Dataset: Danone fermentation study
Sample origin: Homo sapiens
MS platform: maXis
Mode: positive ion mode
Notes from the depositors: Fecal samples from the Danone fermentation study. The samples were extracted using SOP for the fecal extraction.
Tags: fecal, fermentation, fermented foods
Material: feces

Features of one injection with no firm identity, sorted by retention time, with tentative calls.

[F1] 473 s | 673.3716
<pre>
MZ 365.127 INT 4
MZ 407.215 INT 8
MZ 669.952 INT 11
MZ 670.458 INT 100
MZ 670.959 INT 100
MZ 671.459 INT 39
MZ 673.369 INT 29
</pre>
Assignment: Ion formula probably C39H54NaO8+. This ion alone may not settle the call. Much of the strong signal is not assigned to this ion.

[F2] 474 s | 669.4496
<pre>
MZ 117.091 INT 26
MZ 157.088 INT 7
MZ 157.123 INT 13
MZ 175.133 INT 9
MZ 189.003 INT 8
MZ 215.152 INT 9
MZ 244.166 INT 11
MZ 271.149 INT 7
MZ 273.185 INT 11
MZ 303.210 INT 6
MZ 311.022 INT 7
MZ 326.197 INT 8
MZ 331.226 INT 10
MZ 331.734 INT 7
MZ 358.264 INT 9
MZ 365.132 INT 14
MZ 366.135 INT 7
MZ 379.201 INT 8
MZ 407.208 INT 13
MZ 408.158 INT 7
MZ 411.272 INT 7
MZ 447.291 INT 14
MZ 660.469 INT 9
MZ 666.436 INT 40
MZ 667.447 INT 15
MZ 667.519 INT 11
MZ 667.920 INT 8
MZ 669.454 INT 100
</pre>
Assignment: Low-mass fragments fit 157.123 C9H17O2+, 117.091 C6H13O2+. No confident formula. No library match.

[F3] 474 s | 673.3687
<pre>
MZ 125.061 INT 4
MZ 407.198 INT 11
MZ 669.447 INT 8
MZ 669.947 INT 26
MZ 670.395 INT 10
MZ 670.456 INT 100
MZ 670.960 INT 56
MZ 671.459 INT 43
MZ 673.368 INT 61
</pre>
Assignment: Ion formula probably C39H54NaO8+. This ion alone may not settle the call. Much of the strong signal is not assigned to this ion.

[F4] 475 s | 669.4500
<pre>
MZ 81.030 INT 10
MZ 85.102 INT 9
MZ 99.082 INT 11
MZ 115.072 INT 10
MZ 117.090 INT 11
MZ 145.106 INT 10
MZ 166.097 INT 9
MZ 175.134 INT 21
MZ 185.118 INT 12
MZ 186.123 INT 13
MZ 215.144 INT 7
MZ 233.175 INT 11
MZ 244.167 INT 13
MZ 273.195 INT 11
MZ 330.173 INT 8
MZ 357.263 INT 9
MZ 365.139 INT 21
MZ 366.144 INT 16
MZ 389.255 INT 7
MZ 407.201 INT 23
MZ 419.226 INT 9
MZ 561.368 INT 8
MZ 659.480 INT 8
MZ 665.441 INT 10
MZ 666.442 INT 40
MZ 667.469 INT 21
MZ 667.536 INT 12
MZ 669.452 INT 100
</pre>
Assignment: Low-mass fragments fit 166.097 C8H12N3O+, 85.102 C6H13+. No confident formula. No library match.

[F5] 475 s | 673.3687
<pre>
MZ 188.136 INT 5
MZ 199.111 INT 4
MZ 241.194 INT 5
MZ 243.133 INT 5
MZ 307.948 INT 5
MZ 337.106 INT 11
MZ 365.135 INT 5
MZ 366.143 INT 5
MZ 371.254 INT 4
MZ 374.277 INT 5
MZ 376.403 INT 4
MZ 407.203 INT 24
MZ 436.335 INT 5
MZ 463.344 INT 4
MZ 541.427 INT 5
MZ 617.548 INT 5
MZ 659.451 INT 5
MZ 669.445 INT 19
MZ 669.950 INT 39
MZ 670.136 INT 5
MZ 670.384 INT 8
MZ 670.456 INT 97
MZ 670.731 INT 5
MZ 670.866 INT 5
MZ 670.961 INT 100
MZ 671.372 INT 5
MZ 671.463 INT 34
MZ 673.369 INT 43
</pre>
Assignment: Ion formula probably C39H54NaO8+. This ion alone may not settle the call. Much of the strong signal is not assigned to this ion.

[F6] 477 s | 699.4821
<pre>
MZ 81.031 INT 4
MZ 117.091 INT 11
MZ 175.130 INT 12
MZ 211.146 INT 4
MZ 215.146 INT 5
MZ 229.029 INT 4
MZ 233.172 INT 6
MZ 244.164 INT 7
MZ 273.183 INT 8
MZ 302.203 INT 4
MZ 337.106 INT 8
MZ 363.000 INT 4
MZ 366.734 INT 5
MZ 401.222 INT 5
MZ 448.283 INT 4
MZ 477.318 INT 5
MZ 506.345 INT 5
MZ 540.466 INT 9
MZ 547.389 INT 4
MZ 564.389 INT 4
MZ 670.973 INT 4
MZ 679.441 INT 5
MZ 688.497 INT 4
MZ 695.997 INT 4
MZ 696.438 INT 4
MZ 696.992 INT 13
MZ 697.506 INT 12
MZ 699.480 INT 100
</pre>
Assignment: Ion formula probably C40H68NaO8+. This ion alone may not settle the call.

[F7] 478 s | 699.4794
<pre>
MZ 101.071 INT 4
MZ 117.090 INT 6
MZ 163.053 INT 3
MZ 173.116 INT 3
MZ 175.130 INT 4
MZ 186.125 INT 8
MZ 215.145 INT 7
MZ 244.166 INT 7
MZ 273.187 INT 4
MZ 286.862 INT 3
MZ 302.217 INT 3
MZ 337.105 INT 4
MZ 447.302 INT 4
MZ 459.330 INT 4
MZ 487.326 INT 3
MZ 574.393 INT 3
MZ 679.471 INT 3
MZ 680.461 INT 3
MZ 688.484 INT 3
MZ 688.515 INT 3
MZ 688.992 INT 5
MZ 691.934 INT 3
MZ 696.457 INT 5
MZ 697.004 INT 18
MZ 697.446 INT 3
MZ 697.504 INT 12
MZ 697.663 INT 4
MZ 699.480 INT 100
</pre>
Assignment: Ion formula probably C40H68NaO8+. This ion alone may not settle the call.

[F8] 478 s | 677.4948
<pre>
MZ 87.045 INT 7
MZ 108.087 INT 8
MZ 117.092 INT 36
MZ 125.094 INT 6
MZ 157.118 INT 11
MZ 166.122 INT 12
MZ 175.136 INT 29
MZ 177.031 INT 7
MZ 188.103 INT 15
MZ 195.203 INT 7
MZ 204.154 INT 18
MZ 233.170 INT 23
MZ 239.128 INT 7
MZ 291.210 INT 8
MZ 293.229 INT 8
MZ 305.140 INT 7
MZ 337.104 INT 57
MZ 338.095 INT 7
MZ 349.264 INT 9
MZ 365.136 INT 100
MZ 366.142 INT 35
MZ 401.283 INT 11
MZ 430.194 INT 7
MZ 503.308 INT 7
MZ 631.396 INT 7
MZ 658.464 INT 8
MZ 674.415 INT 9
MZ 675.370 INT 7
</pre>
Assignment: Ion formula probably C40H69O8+. This scan alone may not settle the call.

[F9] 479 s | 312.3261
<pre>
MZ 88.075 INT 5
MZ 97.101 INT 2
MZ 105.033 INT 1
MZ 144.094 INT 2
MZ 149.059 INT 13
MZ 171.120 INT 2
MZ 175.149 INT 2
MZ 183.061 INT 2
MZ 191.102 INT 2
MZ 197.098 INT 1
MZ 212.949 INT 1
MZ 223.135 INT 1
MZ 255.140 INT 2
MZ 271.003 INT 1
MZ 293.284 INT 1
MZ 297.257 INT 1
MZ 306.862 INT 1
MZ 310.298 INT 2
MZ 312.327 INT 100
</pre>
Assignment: The ion is C20H42NO+. This scan alone may not settle the call.

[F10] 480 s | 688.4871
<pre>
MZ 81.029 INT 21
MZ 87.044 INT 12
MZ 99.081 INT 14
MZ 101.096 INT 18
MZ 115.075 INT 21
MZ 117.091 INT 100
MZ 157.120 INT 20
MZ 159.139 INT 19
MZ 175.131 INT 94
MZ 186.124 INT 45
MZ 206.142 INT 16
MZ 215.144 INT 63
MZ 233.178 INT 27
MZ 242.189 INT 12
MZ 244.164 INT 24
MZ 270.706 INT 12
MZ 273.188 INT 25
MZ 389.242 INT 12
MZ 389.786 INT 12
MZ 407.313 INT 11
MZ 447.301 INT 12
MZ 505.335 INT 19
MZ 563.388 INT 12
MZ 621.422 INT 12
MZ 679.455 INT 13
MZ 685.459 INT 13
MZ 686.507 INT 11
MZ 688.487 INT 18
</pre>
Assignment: Low-mass fragments fit 117.091 C6H13O2+, 115.075 C6H11O2+, 101.096 C6H13O+, 99.081 C6H11O+, 87.044 C4H7O2+. No confident formula. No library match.

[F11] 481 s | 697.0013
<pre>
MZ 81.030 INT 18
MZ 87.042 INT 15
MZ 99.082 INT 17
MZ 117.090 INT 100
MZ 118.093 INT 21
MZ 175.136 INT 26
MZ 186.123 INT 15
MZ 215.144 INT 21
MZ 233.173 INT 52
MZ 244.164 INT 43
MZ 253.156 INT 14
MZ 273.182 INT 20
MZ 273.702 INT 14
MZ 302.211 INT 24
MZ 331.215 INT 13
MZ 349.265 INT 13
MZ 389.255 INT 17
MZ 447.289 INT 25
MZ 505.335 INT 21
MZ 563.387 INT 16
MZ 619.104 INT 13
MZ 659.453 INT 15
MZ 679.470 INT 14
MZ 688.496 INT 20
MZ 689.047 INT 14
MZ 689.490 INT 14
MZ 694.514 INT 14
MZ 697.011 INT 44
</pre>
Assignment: No confident formula. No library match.

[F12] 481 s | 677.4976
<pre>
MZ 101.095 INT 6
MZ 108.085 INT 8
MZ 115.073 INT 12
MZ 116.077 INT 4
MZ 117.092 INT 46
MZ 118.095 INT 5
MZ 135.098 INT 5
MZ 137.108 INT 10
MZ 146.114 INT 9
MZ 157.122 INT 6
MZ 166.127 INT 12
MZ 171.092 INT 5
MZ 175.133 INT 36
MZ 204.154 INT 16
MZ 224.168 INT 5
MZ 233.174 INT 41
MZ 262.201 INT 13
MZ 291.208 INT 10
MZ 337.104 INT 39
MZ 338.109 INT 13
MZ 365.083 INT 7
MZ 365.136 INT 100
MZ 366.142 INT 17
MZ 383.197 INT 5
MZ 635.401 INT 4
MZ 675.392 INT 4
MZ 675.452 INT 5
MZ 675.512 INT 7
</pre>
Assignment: Ion formula probably C40H69O8+. This scan alone may not settle the call.

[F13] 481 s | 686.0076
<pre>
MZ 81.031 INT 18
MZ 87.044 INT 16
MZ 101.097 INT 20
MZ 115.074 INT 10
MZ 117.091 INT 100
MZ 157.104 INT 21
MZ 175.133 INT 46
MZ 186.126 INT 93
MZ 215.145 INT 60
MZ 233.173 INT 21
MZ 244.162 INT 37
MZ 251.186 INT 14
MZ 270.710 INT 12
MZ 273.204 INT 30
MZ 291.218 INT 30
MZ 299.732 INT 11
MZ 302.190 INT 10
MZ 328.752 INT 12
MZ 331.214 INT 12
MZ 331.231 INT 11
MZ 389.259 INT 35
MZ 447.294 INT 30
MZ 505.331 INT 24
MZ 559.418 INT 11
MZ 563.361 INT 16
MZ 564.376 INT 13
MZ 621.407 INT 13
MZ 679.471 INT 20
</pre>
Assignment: Low-mass fragments fit 117.091 C6H13O2+, 87.044 C4H7O2+. No confident formula. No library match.

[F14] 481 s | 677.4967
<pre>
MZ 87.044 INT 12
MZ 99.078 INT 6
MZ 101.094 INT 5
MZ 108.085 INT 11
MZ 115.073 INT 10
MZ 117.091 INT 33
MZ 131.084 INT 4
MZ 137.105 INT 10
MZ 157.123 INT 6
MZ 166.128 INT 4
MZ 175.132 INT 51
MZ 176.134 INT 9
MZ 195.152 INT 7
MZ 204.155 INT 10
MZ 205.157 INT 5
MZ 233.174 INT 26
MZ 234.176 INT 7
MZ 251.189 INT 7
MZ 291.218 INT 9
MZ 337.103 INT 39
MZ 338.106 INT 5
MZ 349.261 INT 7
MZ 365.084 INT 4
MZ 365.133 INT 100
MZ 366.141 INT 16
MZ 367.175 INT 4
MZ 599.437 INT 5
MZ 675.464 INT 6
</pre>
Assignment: Ion formula probably C40H69O8+. This scan alone may not settle the call.

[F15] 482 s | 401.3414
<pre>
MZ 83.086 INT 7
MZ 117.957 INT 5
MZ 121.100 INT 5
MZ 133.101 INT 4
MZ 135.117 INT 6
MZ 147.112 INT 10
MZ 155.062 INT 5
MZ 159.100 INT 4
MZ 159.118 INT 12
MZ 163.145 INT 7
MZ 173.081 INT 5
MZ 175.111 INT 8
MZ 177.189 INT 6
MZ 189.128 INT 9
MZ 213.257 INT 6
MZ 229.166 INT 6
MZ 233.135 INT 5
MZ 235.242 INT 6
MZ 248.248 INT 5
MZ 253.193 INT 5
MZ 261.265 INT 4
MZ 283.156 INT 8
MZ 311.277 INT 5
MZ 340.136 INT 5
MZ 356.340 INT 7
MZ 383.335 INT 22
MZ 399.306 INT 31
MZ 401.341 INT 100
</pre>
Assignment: The ion is C27H45O2+.

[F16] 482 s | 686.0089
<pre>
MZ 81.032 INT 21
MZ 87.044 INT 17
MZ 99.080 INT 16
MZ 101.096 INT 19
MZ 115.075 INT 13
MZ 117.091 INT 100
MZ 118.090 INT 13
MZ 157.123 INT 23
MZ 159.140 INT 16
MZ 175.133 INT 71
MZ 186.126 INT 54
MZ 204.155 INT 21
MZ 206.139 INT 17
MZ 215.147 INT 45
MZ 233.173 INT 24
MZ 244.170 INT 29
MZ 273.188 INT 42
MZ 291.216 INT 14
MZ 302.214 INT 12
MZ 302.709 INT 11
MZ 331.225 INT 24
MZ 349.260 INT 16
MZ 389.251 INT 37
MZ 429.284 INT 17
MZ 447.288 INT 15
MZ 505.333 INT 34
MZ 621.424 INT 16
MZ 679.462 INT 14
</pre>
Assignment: Low-mass fragments fit 117.091 C6H13O2+, 115.075 C6H11O2+, 101.096 C6H13O+, 99.080 C6H11O+, 87.044 C4H7O2+. No confident formula. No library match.

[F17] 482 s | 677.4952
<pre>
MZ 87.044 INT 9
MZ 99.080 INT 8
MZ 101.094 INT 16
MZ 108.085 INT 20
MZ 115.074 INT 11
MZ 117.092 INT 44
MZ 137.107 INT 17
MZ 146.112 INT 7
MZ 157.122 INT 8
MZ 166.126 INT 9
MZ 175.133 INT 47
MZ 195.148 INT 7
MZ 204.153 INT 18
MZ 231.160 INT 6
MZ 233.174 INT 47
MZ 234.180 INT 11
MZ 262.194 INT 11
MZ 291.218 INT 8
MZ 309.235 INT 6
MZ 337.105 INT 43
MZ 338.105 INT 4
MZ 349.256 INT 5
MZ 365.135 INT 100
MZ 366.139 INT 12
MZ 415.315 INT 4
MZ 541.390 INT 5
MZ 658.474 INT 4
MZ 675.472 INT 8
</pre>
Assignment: Ion formula probably C40H69O8+. This scan alone may not settle the call.

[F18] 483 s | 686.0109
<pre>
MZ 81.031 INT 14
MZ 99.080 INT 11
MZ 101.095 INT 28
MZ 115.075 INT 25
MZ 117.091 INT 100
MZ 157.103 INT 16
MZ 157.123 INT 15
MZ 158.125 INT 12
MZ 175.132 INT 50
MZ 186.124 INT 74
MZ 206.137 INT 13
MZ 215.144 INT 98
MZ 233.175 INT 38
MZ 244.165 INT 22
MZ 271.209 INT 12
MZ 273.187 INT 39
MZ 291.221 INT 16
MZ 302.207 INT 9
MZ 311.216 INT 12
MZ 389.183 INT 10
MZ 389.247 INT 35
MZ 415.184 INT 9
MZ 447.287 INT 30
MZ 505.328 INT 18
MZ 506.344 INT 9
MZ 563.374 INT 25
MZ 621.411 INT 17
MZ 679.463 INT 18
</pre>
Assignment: Low-mass fragments fit 117.091 C6H13O2+, 99.080 C6H11O+. No confident formula. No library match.

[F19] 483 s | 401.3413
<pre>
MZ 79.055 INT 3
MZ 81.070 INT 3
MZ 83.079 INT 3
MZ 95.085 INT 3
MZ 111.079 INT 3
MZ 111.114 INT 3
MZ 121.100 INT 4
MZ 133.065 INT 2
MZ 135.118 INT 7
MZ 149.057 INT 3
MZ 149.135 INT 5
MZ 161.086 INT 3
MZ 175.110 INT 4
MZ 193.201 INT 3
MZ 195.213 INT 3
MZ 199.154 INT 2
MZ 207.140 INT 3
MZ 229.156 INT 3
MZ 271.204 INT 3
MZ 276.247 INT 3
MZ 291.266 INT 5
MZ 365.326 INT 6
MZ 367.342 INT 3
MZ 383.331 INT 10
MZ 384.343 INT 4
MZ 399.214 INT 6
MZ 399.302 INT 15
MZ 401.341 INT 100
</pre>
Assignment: Likely formula C27H44O2 ([M+H]+, ion C27H45O2+).
